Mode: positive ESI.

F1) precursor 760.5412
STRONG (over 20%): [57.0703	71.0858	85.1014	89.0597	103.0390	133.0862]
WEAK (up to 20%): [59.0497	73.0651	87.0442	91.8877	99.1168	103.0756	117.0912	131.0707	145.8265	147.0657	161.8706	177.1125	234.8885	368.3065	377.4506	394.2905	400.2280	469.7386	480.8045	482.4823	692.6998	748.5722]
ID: [M+NH4]+ of C37H74O14; a weak lead is CCCCCCCCCCCCCOCCOCCOCCOCCOCCOCCOCCOCCOCCOCCOCCOCC(=O)O or something close to it. Class: Carboxylic acids and derivatives. (p = 0.55). Eluted at 6.0 min.
Peak formulas, by exact mass: 57.0703 C4H9+ | 59.0497 C3H7O+ | 71.0858 C5H11+ | 73.0651 C4H9O+ | 85.1014 C6H13+ | 87.0442 C4H7O2+ | 89.0597 C4H9O2+ | 99.1168 C7H15+ | 103.0390 C4H7O3+ | 103.0756 C5H11O2+ | 117.0912 C6H13O2+ | 131.0707 C6H11O3+ | 133.0862 C6H13O3+ | 147.0657 C6H11O4+ | 177.1125 C8H17O4+
Structure candidates for C37H74O14 [M+NH4]+, most likely first: CCCCCCCCCCCCCOCCOCCOCCOCCOCCOCCOCCOCCOCCOCCOCCOCC(=O)O: 0.55 | something else: 0.45

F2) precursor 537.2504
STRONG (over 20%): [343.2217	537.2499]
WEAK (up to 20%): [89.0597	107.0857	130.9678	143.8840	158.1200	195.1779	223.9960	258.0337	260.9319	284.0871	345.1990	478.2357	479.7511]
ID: By mass alone: 107.0857 C8H11+, 89.0597 C4H9O2+. Eluted at 6.1 min.

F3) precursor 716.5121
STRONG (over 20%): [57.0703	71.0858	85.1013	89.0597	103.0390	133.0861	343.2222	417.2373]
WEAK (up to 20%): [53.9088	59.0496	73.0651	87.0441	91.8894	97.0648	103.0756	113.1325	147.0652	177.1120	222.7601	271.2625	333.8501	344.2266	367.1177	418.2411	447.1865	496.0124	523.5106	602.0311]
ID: [M+NH4]+ of C35H70O13; a weak lead is CCCCCCCCCCCCCOCCOCCOCCOCCOCCOCCOCCOCCOCCOCCOCC(=O)O or something close to it. Class: Carboxylic acids and derivatives. (p = 0.56). Eluted at 6.1 min.
Peak formulas, by exact mass: 57.0703 C4H9+ | 59.0496 C3H7O+ | 71.0858 C5H11+ | 73.0651 C4H9O+ | 85.1013 C6H13+ | 87.0441 C4H7O2+ | 89.0597 C4H9O2+ | 97.0648 C6H9O+ | 103.0390 C4H7O3+ | 103.0756 C5H11O2+ | 113.1325 C8H17+ | 133.0861 C6H13O3+ | 147.0652 C6H11O4+ | 177.1120 C8H17O4+ | 271.2625 C17H35O2+ | 523.5106 C34H67O3+
Structure candidates for C35H70O13 [M+NH4]+, most likely first: CCCCCCCCCCCCCOCCOCCOCCOCCOCCOCCOCCOCCOCCOCCOCC(=O)O: 0.56 | something else: 0.44

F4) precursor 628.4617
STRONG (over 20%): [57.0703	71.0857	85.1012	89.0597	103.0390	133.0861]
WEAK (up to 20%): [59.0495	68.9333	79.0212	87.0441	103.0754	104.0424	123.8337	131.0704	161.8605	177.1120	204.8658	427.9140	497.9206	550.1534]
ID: [M+NH4]+ of C31H62O11; a weak lead is CCCCCCCCCCCCCOCCOCCOCCOCCOCCOCCOCCOCCOCC(=O)O or something close to it. Class: Carboxylic acids and derivatives. (p = 0.57). Eluted at 6.1 min.
Peak formulas, by exact mass: 57.0703 C4H9+ | 59.0495 C3H7O+ | 71.0857 C5H11+ | 85.1012 C6H13+ | 87.0441 C4H7O2+ | 89.0597 C4H9O2+ | 103.0390 C4H7O3+ | 103.0754 C5H11O2+ | 131.0704 C6H11O3+ | 133.0861 C6H13O3+ | 177.1120 C8H17O4+
Structure candidates for C31H62O11 [M+NH4]+, most likely first: CCCCCCCCCCCCCOCCOCCOCCOCCOCCOCCOCCOCCOCC(=O)O: 0.57 | something else: 0.43

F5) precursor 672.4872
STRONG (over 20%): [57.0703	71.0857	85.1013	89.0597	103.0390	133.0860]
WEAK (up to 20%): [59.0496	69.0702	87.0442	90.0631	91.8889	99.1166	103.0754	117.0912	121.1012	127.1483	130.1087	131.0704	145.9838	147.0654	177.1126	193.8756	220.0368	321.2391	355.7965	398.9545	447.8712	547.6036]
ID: [M+NH4]+ of C33H66O12; a weak lead is CCCCCCCCCCCCCOCCOCCOCCOCCOCCOCCOCCOCCOCCOCC(=O)O or something close to it. Class: Carboxylic acids and derivatives. (p = 0.51). Eluted at 6.1 min.
Peak formulas, by exact mass: 57.0703 C4H9+ | 59.0496 C3H7O+ | 69.0702 C5H9+ | 71.0857 C5H11+ | 85.1013 C6H13+ | 87.0442 C4H7O2+ | 89.0597 C4H9O2+ | 99.1166 C7H15+ | 103.0390 C4H7O3+ | 103.0754 C5H11O2+ | 117.0912 C6H13O2+ | 121.1012 C9H13+ | 127.1483 C9H19+ | 131.0704 C6H11O3+ | 133.0860 C6H13O3+ | 147.0654 C6H11O4+ | 177.1126 C8H17O4+ | 220.0368 C11H8O5+•
Structure candidates for C33H66O12 [M+NH4]+, most likely first: CCCCCCCCCCCCCOCCOCCOCCOCCOCCOCCOCCOCCOCCOCC(=O)O: 0.51 | something else: 0.49

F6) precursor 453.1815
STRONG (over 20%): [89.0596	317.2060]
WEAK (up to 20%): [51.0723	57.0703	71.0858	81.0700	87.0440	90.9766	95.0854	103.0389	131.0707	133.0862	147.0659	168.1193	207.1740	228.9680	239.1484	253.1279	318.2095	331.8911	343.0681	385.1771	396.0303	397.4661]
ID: Formula candidates: C18H34N2O7PS+, score 0.09. By mass alone: 133.0862 C6H13O3+, 131.0707 C6H11O3+, 103.0389 C4H7O3+, 89.0596 C4H9O2+, 87.0440 C4H7O2+, 71.0858 C5H11+, 57.0703 C4H9+. Eluted at 6.3 min.

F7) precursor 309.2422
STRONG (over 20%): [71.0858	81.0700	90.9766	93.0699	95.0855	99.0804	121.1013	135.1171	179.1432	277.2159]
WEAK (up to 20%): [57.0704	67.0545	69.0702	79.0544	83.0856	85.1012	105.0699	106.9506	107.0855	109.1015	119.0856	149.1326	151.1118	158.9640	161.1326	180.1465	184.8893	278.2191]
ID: A weak lead: FA 18:3;O methyl ester, C19H32O3, [M+H]+. (p = 0.62). Eluted at 6.4 min.
Peak formulas, by exact mass: 57.0704 C4H9+ | 67.0545 C5H7+ | 69.0702 C5H9+ | 71.0858 C5H11+ | 79.0544 C6H7+ | 81.0700 C6H9+ | 83.0856 C6H11+ | 85.1012 C6H13+ | 93.0699 C7H9+ | 95.0855 C7H11+ | 99.0804 C6H11O+ | 105.0699 C8H9+ | 107.0855 C8H11+ | 109.1015 C8H13+ | 119.0856 C9H11+ | 121.1013 C9H13+ | 135.1171 C10H15+ | 149.1326 C11H17+ | 151.1118 C10H15O+ | 161.1326 C12H17+ | 179.1432 C12H19O+ | 277.2159 C18H29O2+ (loss of CH4O)

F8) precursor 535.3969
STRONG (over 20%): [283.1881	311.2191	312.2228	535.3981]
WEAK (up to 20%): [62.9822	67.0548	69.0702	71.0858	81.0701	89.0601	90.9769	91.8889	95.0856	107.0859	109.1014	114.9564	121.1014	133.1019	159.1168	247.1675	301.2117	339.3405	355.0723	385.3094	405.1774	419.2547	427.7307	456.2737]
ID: Ion formula probably C30H56NaO6+. (p = 0.59). Eluted at 7.0 min.
Peak formulas, by exact mass: 67.0548 C5H7+ | 69.0702 C5H9+ | 71.0858 C5H11+ | 81.0701 C6H9+ | 95.0856 C7H11+ | 107.0859 C8H11+ | 109.1014 C8H13+ | 121.1014 C9H13+ | 133.1019 C10H13+ | 159.1168 C12H15+ | 247.1675 C14H24NaO2+ | 283.1881 C14H28NaO4+ | 311.2191 C16H32NaO4+ | 385.3094 C24H42NaO2+ | 535.3981 C30H56NaO6+ (precursor)

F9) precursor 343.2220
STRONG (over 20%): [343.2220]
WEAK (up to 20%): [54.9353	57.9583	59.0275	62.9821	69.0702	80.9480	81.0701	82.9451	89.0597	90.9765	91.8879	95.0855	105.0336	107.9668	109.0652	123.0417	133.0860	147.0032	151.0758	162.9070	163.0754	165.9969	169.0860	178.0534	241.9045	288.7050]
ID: By mass alone: 151.0758 C9H11O2+, 133.0860 C6H13O3+, 109.0652 C7H9O+, 95.0855 C7H11+, 89.0597 C4H9O2+, 81.0701 C6H9+, 69.0702 C5H9+. Eluted at 7.0 min.

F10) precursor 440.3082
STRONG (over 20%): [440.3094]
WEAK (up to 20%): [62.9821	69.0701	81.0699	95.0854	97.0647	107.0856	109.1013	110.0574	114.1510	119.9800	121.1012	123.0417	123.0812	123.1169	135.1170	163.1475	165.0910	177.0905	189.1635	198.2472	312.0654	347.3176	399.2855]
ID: By mass alone: 163.1475 C12H19+, 135.1170 C10H15+, 123.1169 C9H15+, 123.0812 C8H11O+, 121.1012 C9H13+, 109.1013 C8H13+, 107.0856 C8H11+, 97.0647 C6H9O+, 95.0854 C7H11+, 81.0699 C6H9+, 69.0701 C5H9+. Eluted at 7.0 min.

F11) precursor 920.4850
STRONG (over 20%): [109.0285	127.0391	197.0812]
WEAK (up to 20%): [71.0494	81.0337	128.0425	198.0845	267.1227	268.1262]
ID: [M+NH4]+ of C44H70O19; a weak lead is CC(C)C(=O)OCC1OC(OC2C(COC(=O)C(C)C)OC(OC(=O)C(C)C)C(OC(=O)C(C)C)C2OC(=O)C(C)C)C(OC(=O)C(C)C)C(OC(=O)C(C)C)C1OC(=O)C(C)C or something close to it. (p = 0.51). Eluted at 7.3 min.
Peak formulas, by exact mass: 71.0494 C4H7O+ | 109.0285 C6H5O2+ | 127.0391 C6H7O3+ | 197.0812 C10H13O4+ | 267.1227 C14H19O5+
Structure candidates for C44H70O19 [M+NH4]+, most likely first: CC(C)C(=O)OCC1OC(OC2(COC(=O)C(C)C)OC(COC(=O)C(C)C)C(OC(=O)C(C)C)C2OC(=O)C(C)C)C(OC(=O)C(C)C)C(OC(=O)C(C)C)C1OC(=O)C(C)C: 0.24 | CC(C)C(=O)OCC1OC(OC2OC(COC(=O)C(C)C)C(OC(=O)C(C)C)C(OC(=O)C(C)C)C2OC(=O)C(C)C)C(OC(=O)C(C)C)C(OC(=O)C(C)C)C1OC(=O)C(C)C: 0.11 | CC(C)C(=O)OCC1OC(OC2C(COC(=O)C(C)C)OC(OC(=O)C(C)C)C(OC(=O)C(C)C)C2OC(=O)C(C)C)C(OC(=O)C(C)C)C(OC(=O)C(C)C)C1OC(=O)C(C)C: 0.10 | CCCC(=O)OCC1OC(OC2C(COC(=O)CCC)OC(OC(=O)CCC)C(OC(=O)CCC)C2OC(=O)CCC)C(OC(=O)CCC)C(OC(=O)CCC)C1OC(=O)CCC: 0.06 | CCCC(=O)OCC1OC(OC2(COC(=O)CCC)OC(COC(=O)CCC)C(OC(=O)CCC)C2OC(=O)CCC)C(OC(=O)CCC)C(OC(=O)CCC)C1OC(=O)CCC: 0.06 | something else: 0.43

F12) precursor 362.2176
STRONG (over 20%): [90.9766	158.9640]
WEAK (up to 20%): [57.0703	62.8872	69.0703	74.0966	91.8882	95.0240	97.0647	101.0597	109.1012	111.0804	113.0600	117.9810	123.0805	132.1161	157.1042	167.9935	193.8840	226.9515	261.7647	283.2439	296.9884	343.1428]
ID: By mass alone: 123.0805 C8H11O+, 113.0600 C6H9O2+, 111.0804 C7H11O+, 109.1012 C8H13+, 101.0597 C5H9O2+, 97.0647 C6H9O+, 69.0703 C5H9+, 57.0703 C4H9+. Eluted at 7.4 min.

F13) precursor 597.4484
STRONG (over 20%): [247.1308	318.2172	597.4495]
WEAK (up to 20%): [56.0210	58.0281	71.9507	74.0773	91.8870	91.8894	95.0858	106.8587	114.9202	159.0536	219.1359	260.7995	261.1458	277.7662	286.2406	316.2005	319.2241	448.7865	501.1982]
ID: By mass alone: 95.0858 C7H11+, 58.0281 C2H4NO+. Eluted at 7.4 min.

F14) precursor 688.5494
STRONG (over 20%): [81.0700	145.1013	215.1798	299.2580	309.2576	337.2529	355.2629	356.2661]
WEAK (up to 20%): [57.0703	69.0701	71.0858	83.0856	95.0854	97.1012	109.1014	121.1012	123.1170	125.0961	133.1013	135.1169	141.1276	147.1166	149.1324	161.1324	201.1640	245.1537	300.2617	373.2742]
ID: Formula candidates: C42H74NO6+, score 0.58. If right, neutral C42H70O6, [M+NH4]+. Under C42H74NO6+: fragments: 373.2742 C24H37O3+, 355.2629 C24H35O2+, 337.2529 C24H33O+, 309.2576 C23H33+, 299.2580 C18H35O3+, 245.1537 C16H21O2+, 215.1798 C16H23+, 201.1640 C15H21+, 161.1324 C12H17+, 149.1324 C11H17+, 147.1166 C11H15+, 145.1013 C11H13+, 141.1276 C9H17O+, 135.1169 C10H15+, 133.1013 C10H13+, 125.0961 C8H13O+, 123.1170 C9H15+, 121.1012 C9H13+, 109.1014 C8H13+, 97.1012 C7H13+, 95.0854 C7H11+, 83.0856 C6H11+, 81.0700 C6H9+, 71.0858 C5H11+, 69.0701 C5H9+, 57.0703 C4H9+. Eluted at 7.8 min.

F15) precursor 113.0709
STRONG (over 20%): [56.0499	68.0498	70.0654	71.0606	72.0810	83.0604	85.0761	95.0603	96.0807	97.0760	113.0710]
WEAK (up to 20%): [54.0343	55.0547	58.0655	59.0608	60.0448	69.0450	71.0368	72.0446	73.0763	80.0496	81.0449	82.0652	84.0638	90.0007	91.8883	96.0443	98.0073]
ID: C5H9N2O+; most likely C5H8N2O as [M+H]+. No structure assigned. (p = 0.75). Eluted at 8.0 min.
Peak formulas, by exact mass: 54.0343 C3H4N+ (loss of C2H5NO) | 55.0547 C4H7+ (loss of CH2N2O) | 56.0499 C3H6N+ (loss of C2H3NO) | 58.0655 C3H8N+ (loss of C2HNO) | 59.0608 C2H7N2+ (loss of C3H2O) | 60.0448 C2H6NO+ (loss of C3H3N) | 68.0498 C4H6N+ (loss of CH3NO) | 69.0450 C3H5N2+ (loss of C2H4O) | 70.0654 C4H8N+ (loss of HNCO) | 71.0606 C3H7N2+ (loss of C2H2O) | 72.0446 C3H6NO+ (loss of C2H3N) | 81.0449 C4H5N2+ (loss of CH4O) | 83.0604 C4H7N2+ (loss of CH2O) | 85.0761 C4H9N2+ (loss of CO) | 95.0603 C5H7N2+ (loss of H2O) | 96.0443 C5H6NO+ (loss of NH3) | 113.0710 C5H9N2O+ (precursor)

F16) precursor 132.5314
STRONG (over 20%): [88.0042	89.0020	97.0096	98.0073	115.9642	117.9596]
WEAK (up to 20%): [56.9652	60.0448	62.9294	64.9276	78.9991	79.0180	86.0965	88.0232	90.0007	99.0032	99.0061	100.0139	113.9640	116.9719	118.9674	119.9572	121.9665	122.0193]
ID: Not annotated. Eluted at 8.5 min.

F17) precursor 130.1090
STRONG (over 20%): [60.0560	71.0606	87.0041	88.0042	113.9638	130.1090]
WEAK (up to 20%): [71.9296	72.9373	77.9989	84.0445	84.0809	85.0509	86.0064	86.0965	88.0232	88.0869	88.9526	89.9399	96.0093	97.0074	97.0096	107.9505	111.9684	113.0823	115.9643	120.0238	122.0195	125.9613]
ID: C4H12N5+; most likely C4H11N5 as [M+H]+. No structure assigned. Much of the strong signal is not assigned to this ion. Eluted at 8.6 min.

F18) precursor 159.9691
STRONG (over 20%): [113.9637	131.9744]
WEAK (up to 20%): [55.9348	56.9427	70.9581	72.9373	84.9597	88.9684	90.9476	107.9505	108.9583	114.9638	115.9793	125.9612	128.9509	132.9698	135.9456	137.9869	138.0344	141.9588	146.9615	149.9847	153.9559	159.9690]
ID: Likely inorganic or metal-containing ion. (p = 0.80). Eluted at 9.9 min.

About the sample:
Organism or sample type: Homo sapiens
Mass spectrometer: Q Exactive
Sample metadata: clinical group: schizophrenia; material: stool; method: positive mode, Q Exactive
Project: Schizophrenia and aging study
Tags: Metabolomics, Stool, LC/MS
